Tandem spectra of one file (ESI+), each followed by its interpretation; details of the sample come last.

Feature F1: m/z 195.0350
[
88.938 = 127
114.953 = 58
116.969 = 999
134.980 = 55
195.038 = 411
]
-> Reads as inorganic or metal-containing ion. RT 7.9 min.

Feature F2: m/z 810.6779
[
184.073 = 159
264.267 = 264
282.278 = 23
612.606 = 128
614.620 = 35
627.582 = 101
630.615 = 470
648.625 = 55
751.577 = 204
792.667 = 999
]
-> Losses from the precursor: H2O to 792.667, C6H12O6 to 630.615. A weak lead: HexCer 42:2;O2, C48H91NO8, [M+H]+. RT 8.0 min.

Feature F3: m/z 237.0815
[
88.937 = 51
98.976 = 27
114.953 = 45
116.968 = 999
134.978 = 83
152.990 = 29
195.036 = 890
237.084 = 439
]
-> Probably not a sample metabolite as such: calcium adduct ion, CaC8H21O3S+. RT 8.0 min.

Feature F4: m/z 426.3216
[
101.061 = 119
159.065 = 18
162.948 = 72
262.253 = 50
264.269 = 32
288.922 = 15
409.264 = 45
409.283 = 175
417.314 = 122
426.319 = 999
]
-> Losses from the precursor: C6H10O5 to 264.269. By mass alone: 101.061 C5H9O2+. RT 8.0 min.

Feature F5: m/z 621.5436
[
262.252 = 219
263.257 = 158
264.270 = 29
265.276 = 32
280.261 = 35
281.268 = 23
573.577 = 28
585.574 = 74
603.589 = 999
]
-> Best ion formula, uncertain: C39H73O5+. Much of the strong signal is not assigned to this ion. RT 8.2 min.

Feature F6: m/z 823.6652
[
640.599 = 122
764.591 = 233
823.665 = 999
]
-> Losses from the precursor: C3H9N to 764.591. [M+Na]+ of SM 41:1;O2, C46H93N2O6P. RT 8.2 min.

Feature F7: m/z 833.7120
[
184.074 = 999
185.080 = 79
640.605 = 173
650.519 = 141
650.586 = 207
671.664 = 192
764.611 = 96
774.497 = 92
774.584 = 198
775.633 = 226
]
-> Losses from the precursor: C6H10O5 to 671.664. Ion C47H98N2O7P+, likely [M+H]+ of C47H97N2O7P; structure open. RT 8.2 min.

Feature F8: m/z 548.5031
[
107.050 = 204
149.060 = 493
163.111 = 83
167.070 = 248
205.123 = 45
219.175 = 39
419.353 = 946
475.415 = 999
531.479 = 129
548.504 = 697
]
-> Losses from the precursor: NH3 to 531.479. Likely Irganox 1076, CCCCCCCCCCCCCCCCCCOC(=O)CCc1cc(C(C)(C)C)c(O)c(C(C)(C)C)c1 or a close isomer (C35H62O3, [M+NH4]+). RT 8.2 min.
Ranked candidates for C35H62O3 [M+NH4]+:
- 77% Irganox 1076, CCCCCCCCCCCCCCCCCCOC(=O)CCc1cc(C(C)(C)C)c(O)c(C(C)(C)C)c1
- 3% octadecyl 3-(2,3-ditert-butyl-4-hydroxyphenyl)propanoate, CCCCCCCCCCCCCCCCCCOC(=O)CCc1ccc(O)c(C(C)(C)C)c1C(C)(C)C
- 20% not listed

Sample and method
Species: Homo sapiens
Study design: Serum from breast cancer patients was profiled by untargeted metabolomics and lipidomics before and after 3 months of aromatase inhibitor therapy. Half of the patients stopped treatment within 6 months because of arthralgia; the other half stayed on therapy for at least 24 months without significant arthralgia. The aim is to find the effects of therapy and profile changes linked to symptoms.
Run details: time: baseline; clinical group: no significant arthralgia, stayed on therapy; treatment: before aromatase inhibitor therapy; method: positive mode; material: serum
Project: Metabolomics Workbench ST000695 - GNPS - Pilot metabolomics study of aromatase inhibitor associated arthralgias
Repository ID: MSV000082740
